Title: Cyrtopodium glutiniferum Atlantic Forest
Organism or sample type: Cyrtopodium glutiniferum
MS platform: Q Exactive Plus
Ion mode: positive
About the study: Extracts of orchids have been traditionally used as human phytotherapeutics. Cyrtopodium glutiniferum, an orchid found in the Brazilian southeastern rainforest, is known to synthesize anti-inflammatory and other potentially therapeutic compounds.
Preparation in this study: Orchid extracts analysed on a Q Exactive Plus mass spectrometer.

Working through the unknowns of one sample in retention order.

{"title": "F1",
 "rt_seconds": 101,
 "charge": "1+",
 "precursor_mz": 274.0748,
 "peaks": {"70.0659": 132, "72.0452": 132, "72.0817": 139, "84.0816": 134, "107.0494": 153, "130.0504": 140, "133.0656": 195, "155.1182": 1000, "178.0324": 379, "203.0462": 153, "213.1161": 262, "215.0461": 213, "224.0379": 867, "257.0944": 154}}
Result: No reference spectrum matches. No confident formula. By mass alone: 130.0504 C5H8NO3+, 107.0494 C7H7O+, 70.0659 C4H8N+.

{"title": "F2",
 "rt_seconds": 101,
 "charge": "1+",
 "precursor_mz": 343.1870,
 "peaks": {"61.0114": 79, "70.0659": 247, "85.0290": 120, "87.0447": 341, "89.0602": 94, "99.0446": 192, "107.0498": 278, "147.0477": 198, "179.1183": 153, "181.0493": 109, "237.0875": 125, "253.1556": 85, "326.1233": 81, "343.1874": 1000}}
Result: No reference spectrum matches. No confident formula. By mass alone: 107.0498 C7H7O+, 99.0446 C5H7O2+, 89.0602 C4H9O2+, 87.0447 C4H7O2+, 85.0290 C4H5O2+.

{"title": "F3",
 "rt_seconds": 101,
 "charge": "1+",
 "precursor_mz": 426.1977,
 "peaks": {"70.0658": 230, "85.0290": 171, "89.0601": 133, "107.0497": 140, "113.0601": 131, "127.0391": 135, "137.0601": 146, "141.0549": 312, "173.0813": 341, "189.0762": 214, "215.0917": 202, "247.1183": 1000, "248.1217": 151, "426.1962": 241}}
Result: Ion formula probably C17H32NO11+. Another ion of the same compound would help confirm this.
Fragment ions: 426.1962: precursor | 247.1183: C11H19O6+ | 215.0917: C10H15O5+ | 189.0762: C8H13O5+ | 173.0813: C8H13O4+ | 141.0549: C7H9O3+ | 137.0601: C8H9O2+ | 127.0391: C6H7O3+ | 113.0601: C6H9O2+ | 107.0497: C7H7O+ | 89.0601: C4H9O2+ | 85.0290: C4H5O2+ | 70.0658: C4H8N+

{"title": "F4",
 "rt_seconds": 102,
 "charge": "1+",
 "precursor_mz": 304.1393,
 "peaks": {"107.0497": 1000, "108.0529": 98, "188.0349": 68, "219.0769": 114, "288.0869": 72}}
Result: Likely formula C13H18O7 ([M+NH4]+, ion C13H22NO7+).
Fragment ions: 188.0349: C10H6NO3+ | 107.0497: C7H7O+
Ranked candidates for C13H18O7 [M+NH4]+: Salicin, OCc1ccccc1OC1OC(CO)C(O)C(O)C1O 0.20 | Gastrodin, OCc1ccc(OC2OC(CO)C(O)C(O)C2O)cc1 0.06 | 2-hydroxybenzyl beta-d-glucopyranoside, OCC1OC(OCc2ccccc2O)C(O)C(O)C1O 0.05 | not listed 0.69

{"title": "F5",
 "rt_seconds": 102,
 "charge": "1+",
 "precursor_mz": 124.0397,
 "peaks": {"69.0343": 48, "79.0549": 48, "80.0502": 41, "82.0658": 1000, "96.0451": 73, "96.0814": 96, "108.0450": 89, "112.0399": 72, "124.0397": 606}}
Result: Ion formula probably C6H6NO2+. Possibly formed in the source. Some main peaks are unassigned, so the spectrum may be mixed.

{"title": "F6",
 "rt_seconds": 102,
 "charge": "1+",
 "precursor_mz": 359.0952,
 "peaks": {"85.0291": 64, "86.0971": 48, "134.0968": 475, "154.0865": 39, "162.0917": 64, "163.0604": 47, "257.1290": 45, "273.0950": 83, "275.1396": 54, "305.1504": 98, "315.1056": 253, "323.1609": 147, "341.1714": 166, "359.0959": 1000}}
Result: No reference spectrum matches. No confident formula. Mass differences fit CO2 to 315.1056, C3H2O3 to 273.0950. By mass alone: 154.0865 C8H12NO2+, 134.0968 C9H12N+, 86.0971 C5H12N+, 85.0291 C4H5O2+.

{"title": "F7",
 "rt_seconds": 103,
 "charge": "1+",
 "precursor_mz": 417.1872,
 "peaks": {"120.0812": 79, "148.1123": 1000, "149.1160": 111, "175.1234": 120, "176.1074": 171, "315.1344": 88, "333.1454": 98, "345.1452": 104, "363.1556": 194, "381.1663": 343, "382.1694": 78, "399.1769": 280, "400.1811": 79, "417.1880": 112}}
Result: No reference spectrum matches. Ranked ion formulas (unconfirmed): C18H29N2O9+ (score 0.88, explains 81%). If right, neutral C18H28N2O9, [M+H]+. Assuming C18H29N2O9+: peaks explained: 399.1769 C18H27N2O8+, 381.1663 C18H25N2O7+, 363.1556 C18H23N2O6+, 345.1452 C18H21N2O5+, 333.1454 C17H21N2O5+, 315.1344 C17H19N2O4+, 176.1074 C11H14NO+, 175.1234 C11H15N2+, 148.1123 C10H14N+, 120.0812 C8H10N+. Mass differences fit H2O to 399.1769, 2 H2O to 381.1663, 3 H2O to 363.1556.

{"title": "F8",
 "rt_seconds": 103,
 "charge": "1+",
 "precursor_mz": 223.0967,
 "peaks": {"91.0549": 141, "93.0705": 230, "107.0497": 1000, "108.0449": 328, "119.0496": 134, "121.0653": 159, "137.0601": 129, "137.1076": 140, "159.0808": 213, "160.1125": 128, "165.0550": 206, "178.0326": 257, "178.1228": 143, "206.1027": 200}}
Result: Likely formula C12H14O4 ([M+H]+, ion C12H15O4+).
Fragment ions: 165.0550: C9H9O3+ (loss of C3H6O) | 159.0808: C11H11O+ (loss of CH2O2 + H2O) | 137.0601: C8H9O2+ (loss of C4H6O2) | 121.0653: C8H9O+ | 119.0496: C8H7O+ | 107.0497: C7H7O+ | 93.0705: C7H9+ | 91.0549: C7H7+

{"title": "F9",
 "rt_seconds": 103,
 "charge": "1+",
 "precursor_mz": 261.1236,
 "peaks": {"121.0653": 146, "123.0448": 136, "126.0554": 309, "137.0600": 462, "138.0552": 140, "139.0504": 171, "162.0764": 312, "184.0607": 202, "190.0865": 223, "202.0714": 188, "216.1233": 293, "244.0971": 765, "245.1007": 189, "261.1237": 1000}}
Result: Likely formula C14H16N2O3 ([M+H]+, ion C14H17N2O3+).
Fragment ions: 261.1237: precursor | 244.0971: C14H14NO3+ (loss of NH3) | 190.0865: C11H12NO2+ (loss of C3H5NO) | 139.0504: C6H7N2O2+ | 138.0552: C7H8NO2+ | 137.0600: C8H9O2+ | 126.0554: C6H8NO2+ | 123.0448: C7H7O2+ | 121.0653: C8H9O+

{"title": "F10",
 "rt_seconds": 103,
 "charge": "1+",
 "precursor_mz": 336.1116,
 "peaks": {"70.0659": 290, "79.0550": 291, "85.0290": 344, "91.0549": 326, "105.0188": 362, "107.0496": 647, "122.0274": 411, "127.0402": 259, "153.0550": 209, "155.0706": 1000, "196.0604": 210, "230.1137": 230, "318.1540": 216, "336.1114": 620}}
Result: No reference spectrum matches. Ranked ion formulas (unconfirmed): C13H22NO7S+ (score 0.37, explains 66%). By mass alone: 155.0706 C8H11O3+, 153.0550 C8H9O3+, 107.0496 C7H7O+, 105.0188 C3H5O4+, 91.0549 C7H7+, 85.0290 C4H5O2+, 79.0550 C6H7+, 70.0659 C4H8N+.

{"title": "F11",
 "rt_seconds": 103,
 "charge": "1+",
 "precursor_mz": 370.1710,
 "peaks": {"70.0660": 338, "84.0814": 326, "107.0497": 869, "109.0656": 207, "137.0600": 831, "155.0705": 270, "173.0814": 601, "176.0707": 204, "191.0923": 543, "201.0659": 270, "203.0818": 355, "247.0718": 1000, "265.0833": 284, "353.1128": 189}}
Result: Ion formula C14H28NO10+; adduct and structure open.
Fragment ions: 191.0923: C8H15O5+ | 176.0707: C10H10NO2+ | 173.0814: C8H13O4+ | 155.0705: C8H11O3+ | 137.0600: C8H9O2+ | 109.0656: C7H9O+ | 107.0497: C7H7O+

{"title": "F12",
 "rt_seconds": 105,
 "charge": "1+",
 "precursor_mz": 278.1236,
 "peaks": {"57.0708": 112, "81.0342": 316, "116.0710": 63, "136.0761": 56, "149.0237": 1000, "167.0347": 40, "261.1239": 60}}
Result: Ion formula probably C11H20NO7+.
Fragment ions: 167.0347: C8H7O4+ | 149.0237: C8H5O3+ | 136.0761: C8H10NO+ | 116.0710: C5H10NO2+ | 81.0342: C5H5O+ | 57.0708: C4H9+

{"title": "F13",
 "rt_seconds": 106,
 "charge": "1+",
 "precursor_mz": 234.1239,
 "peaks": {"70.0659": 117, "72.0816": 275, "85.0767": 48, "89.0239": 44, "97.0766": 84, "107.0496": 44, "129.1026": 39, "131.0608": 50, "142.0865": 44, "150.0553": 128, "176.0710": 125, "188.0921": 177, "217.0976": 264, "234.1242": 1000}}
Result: Ion formula probably C12H16N3O2+.
Fragment ions: 234.1242: precursor | 217.0976: C12H13N2O2+ (loss of NH3) | 176.0710: C10H10NO2+ (loss of C2H6N2) | 150.0553: C8H8NO2+ (loss of C4H8N2) | 142.0865: C7H12NO2+ (loss of C5H4N2) | 131.0608: C8H7N2+ | 129.1026: C6H13N2O+ | 107.0496: C7H7O+ | 97.0766: C5H9N2+ | 85.0767: C4H9N2+ | 72.0816: C4H10N+ | 70.0659: C4H8N+

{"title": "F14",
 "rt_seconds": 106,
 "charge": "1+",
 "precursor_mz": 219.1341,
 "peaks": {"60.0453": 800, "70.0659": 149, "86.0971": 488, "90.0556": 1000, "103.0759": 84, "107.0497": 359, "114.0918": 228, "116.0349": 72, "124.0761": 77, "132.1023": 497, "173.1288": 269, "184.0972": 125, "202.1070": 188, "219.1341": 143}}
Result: Tentatively Serylleucine, CC(C)CC(NC(=O)C(N)CO)C(=O)O or a related isomer (C9H18N2O4, [M+H]+).
Fragment ions: 219.1341: precursor | 184.0972: C9H14NO3+ (loss of H2O + NH3) | 173.1288: C8H17N2O2+ (loss of CH2O2) | 132.1023: C6H14NO2+ (loss of C3H5NO2) | 124.0761: C7H10NO+ (loss of C2H9NO3) | 116.0349: C4H6NO3+ | 114.0918: C6H12NO+ | 107.0497: C7H7O+ | 103.0759: C5H11O2+ | 90.0556: C3H8NO2+ | 86.0971: C5H12N+ | 70.0659: C4H8N+ | 60.0453: C2H6NO+
Ranked candidates for C9H18N2O4 [M+H]+: Serylleucine, CC(C)CC(NC(=O)C(N)CO)C(=O)O 0.10 | Ser-Ile, CCC(C)C(NC(=O)C(N)CO)C(=O)O 0.10 | not listed 0.80

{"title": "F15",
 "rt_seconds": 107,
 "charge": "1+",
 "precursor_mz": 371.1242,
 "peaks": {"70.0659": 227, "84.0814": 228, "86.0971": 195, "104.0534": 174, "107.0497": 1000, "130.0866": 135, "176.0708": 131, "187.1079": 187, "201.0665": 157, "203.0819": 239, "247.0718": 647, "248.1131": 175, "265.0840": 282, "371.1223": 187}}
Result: Ion formula probably C19H19N2O6+.
Fragment ions: 371.1223: precursor | 265.0840: C12H13N2O5+ | 247.0718: C12H11N2O4+ | 203.0819: C11H11N2O2+ | 201.0665: C11H9N2O2+ | 176.0708: C10H10NO2+ | 130.0866: C6H12NO2+ | 107.0497: C7H7O+ | 86.0971: C5H12N+ | 84.0814: C5H10N+ | 70.0659: C4H8N+

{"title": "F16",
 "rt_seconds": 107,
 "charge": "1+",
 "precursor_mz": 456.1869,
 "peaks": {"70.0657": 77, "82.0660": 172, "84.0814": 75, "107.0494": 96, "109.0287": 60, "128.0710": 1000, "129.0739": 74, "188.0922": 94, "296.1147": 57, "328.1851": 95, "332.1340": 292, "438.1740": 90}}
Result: Ion formula probably C21H30NO10+.
Fragment ions: 296.1147: C14H18NO6+ | 188.0922: C8H14NO4+ | 128.0710: C6H10NO2+ | 109.0287: C6H5O2+ | 107.0494: C7H7O+ | 84.0814: C5H10N+ | 82.0660: C5H8N+ | 70.0657: C4H8N+

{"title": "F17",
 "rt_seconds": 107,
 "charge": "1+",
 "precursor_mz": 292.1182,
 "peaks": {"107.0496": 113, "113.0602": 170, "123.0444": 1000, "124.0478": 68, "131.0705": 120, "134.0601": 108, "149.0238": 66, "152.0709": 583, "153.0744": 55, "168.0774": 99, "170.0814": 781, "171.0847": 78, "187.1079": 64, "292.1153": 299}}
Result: Ion formula probably C15H18NO5+.
Fragment ions: 170.0814: C8H12NO3+ | 152.0709: C8H10NO2+ | 149.0238: C8H5O3+ | 134.0601: C8H8NO+ | 131.0705: C6H11O3+ | 123.0444: C7H7O2+ | 113.0602: C6H9O2+ | 107.0496: C7H7O+

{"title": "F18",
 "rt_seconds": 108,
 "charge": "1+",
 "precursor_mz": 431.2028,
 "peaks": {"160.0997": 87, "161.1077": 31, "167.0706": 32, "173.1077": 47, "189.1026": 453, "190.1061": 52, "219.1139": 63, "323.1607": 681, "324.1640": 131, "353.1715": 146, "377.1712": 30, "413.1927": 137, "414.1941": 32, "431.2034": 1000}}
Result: Ion formula probably C19H31N2O9+.
Fragment ions: 431.2034: precursor | 413.1927: C19H29N2O8+ (loss of H2O) | 377.1712: C19H25N2O6+ (loss of 3 H2O) | 353.1715: C17H25N2O6+ (loss of C2H6O3) | 323.1607: C16H23N2O5+ | 219.1139: C12H15N2O2+ | 189.1026: C11H13N2O+ | 173.1077: C11H13N2+ | 167.0706: C9H11O3+ | 161.1077: C10H13N2+ | 160.0997: C10H12N2+•

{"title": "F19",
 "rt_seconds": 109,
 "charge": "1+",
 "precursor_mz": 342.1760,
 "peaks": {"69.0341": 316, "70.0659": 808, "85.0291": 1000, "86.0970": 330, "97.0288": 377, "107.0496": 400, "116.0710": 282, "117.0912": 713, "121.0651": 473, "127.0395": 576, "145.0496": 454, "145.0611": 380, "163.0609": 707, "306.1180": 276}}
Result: Ion formula probably C13H28NO9+. The call may need more than this one scan.
Fragment ions: 163.0609: C6H11O5+ | 145.0496: C6H9O4+ | 127.0395: C6H7O3+ | 121.0651: C8H9O+ | 117.0912: C6H13O2+ | 107.0496: C7H7O+ | 97.0288: C5H5O2+ | 85.0291: C4H5O2+ | 69.0341: C4H5O+

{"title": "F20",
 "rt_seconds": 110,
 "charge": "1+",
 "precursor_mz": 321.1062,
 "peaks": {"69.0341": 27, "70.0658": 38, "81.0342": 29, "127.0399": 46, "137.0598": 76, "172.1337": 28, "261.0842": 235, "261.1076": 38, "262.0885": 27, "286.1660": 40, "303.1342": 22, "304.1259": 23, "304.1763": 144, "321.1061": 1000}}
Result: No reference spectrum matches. No confident formula. By mass alone: 127.0399 C6H7O3+, 81.0342 C5H5O+, 70.0658 C4H8N+, 69.0341 C4H5O+.

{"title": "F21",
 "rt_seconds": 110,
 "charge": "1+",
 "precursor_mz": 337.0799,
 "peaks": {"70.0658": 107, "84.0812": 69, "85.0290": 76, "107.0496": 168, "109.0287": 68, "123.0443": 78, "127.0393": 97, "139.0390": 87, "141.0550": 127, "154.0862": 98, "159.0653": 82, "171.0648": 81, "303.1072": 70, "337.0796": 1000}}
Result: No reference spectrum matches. No confident formula. By mass alone: 141.0550 C7H9O3+, 127.0393 C6H7O3+, 123.0443 C7H7O2+, 109.0287 C6H5O2+, 107.0496 C7H7O+, 85.0290 C4H5O2+, 84.0812 C5H10N+, 70.0658 C4H8N+.

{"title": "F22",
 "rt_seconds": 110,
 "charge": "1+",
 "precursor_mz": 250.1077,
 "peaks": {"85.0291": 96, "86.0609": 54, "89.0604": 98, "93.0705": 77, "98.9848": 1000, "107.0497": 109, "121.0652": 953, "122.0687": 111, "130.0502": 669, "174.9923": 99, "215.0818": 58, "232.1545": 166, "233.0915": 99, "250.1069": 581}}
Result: Ion formula probably C13H16NO4+. Another ion of the same compound would help confirm this.
Fragment ions: 250.1069: precursor | 130.0502: C5H8NO3+ | 121.0652: C8H9O+ | 107.0497: C7H7O+ | 93.0705: C7H9+ | 89.0604: C4H9O2+ | 86.0609: C4H8NO+ | 85.0291: C4H5O2+

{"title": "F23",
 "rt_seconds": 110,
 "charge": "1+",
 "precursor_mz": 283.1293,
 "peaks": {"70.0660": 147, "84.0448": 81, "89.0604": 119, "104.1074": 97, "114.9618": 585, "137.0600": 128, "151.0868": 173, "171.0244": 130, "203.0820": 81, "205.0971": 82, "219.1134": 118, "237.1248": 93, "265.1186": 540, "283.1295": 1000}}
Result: Ion formula probably C13H19N2O5+.
Fragment ions: 283.1295: precursor | 265.1186: C13H17N2O4+ (loss of H2O) | 237.1248: C12H17N2O3+ (loss of CH2O2) | 219.1134: C12H15N2O2+ (loss of CH2O2 + H2O) | 205.0971: C11H13N2O2+ (loss of C2H6O3) | 203.0820: C11H11N2O2+ (loss of C2H8O3) | 151.0868: C8H11N2O+ | 137.0600: C8H9O2+ | 104.1074: C5H14NO+ | 89.0604: C4H9O2+ | 84.0448: C4H6NO+ | 70.0660: C4H8N+

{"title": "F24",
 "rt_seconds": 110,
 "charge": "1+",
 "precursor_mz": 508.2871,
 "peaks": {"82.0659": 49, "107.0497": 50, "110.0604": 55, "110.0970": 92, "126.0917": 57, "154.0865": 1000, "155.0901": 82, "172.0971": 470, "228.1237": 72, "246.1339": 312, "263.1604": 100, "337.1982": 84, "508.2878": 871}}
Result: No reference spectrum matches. Ranked ion formulas (unconfirmed): C22H42N3O10+ (score 0.32, explains 79%). By mass alone: 172.0971 C8H14NO3+, 154.0865 C8H12NO2+, 126.0917 C7H12NO+, 110.0970 C7H12N+, 110.0604 C6H8NO+, 107.0497 C7H7O+.

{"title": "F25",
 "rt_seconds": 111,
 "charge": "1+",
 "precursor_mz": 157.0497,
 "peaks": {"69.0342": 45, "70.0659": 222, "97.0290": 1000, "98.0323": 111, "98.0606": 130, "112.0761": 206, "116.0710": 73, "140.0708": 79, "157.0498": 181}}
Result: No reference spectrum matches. No confident formula. Mass differences fit C2H4O2 to 97.0290. By mass alone: 97.0290 C5H5O2+.

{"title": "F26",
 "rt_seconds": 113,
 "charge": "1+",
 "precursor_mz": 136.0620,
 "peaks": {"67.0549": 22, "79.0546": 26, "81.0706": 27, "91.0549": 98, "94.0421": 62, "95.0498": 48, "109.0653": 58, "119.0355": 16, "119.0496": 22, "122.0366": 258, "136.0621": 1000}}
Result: Ion formula C5H6N5+; adduct and structure open.

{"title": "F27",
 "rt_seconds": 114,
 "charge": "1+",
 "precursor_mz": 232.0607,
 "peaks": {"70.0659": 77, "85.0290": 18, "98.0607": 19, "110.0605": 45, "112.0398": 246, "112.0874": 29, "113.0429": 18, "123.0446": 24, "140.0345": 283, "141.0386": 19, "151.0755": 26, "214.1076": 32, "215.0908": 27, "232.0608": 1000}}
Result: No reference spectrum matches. Ranked ion formulas (unconfirmed): C12H10NO4+ (score 0.88, explains 62%). If right, neutral C12H9NO4, [M+H]+. Assuming C12H10NO4+: assigned ions: 140.0345 C6H6NO3+, 123.0446 C7H7O2+, 112.0398 C5H6NO2+, 85.0290 C4H5O2+.

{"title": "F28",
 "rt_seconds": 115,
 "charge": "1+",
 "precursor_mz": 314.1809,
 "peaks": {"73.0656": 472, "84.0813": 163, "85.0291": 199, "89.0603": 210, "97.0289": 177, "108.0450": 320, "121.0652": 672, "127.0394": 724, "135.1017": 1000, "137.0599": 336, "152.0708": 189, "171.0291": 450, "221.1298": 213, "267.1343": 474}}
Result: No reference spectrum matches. No confident formula. By mass alone: 135.1017 C6H15O3+, 127.0394 C6H7O3+, 108.0450 C6H6NO+, 97.0289 C5H5O2+, 89.0603 C4H9O2+, 85.0291 C4H5O2+, 84.0813 C5H10N+, 73.0656 C4H9O+.

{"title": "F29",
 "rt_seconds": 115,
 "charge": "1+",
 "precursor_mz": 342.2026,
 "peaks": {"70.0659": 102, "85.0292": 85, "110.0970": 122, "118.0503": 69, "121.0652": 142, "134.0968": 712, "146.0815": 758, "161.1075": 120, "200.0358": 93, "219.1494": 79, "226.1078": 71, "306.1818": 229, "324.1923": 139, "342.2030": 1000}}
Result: Ion formula probably C16H28N3O5+. The call may need more than this one scan.
Fragment ions: 342.2030: precursor | 324.1923: C16H26N3O4+ (loss of H2O) | 306.1818: C16H24N3O3+ (loss of 2 H2O) | 226.1078: C11H16NO4+ | 219.1494: C13H19N2O+ | 161.1075: C10H13N2+ | 146.0815: C6H12NO3+ | 134.0968: C9H12N+ | 121.0652: C8H9O+ | 118.0503: C4H8NO3+ | 110.0970: C7H12N+ | 85.0292: C4H5O2+ | 70.0659: C4H8N+
